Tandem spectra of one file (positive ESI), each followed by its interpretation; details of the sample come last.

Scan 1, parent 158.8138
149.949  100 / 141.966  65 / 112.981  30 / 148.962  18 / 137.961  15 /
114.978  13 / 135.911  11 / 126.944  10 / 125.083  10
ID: Likely inorganic or metal-containing ion. Retention time: 1113 s.

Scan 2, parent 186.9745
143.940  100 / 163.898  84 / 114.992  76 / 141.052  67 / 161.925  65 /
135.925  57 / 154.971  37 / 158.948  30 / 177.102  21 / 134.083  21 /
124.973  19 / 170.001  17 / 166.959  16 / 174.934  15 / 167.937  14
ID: Likely inorganic or metal-containing ion. Retention time: 1122 s.

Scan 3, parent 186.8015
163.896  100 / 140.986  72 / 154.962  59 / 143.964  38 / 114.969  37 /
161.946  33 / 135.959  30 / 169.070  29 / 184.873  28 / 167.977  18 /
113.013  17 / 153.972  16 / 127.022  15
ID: Likely inorganic or metal-containing ion. Retention time: 1130 s.

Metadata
Source: Fungi
Instrument: amaZon X
Preparation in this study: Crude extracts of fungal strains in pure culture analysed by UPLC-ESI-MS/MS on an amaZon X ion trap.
Material: crude extract of pure fungal culture
Setting: root endosphere isolate
Method: UPLC-ESI-MS/MS, amaZon X
Title: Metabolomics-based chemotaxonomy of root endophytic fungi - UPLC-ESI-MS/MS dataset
